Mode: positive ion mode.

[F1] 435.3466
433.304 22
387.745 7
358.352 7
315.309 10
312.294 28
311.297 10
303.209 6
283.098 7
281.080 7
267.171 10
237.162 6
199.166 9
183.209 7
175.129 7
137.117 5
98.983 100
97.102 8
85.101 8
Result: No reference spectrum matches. No formula scored well. Low-mass fragments fit 97.102 C7H13+, 85.101 C6H13+. RT 8.1 min.

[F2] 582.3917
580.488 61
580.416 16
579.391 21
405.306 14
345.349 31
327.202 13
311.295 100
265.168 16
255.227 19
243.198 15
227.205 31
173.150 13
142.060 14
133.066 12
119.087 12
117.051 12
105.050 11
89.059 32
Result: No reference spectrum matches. No formula scored well. Low-mass fragments fit 89.059 C4H9O2+. Commonly read as 89.059 (polyethylene glycol unit), though other structures fit. RT 8.5 min.

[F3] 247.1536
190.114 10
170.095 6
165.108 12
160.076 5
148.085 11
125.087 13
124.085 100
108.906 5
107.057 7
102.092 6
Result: Tentative composition C12H23O5+. The call may need more than this one scan. Much of the strong signal is not assigned to this ion. RT 9.7 min.

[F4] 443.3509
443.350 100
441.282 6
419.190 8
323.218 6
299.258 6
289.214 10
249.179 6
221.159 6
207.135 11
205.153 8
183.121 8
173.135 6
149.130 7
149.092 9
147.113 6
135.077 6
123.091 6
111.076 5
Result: Tentative composition C29H47O3+. RT 5.5 min.

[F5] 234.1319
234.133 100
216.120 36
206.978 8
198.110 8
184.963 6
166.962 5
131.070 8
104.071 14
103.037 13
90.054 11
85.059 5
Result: The ion is C10H20NO5+. A better scan would help confirm this. RT 2.1 min.

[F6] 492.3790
490.486 7
490.406 4
475.358 5
471.411 4
468.293 5
431.333 4
414.337 4
355.333 6 C21H43N2O2+ loss of C7H7NO2
312.298 37
311.293 100 C20H39O2+ loss of C8H11N3O2
283.259 18
259.051 7
250.218 6
231.082 5
203.106 9 C13H15O2+
186.110 6
103.032 5
89.057 4
Result: Tentative composition C28H50N3O4+. RT 8.1 min.

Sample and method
Species: Homo sapiens
Mass spectrometer: maXis impact HD
Study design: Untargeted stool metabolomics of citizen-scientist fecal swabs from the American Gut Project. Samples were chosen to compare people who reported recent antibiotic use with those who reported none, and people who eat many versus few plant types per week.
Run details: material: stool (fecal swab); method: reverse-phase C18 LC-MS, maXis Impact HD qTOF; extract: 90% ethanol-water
Title: American Gut Phase 1 - Metabolomics
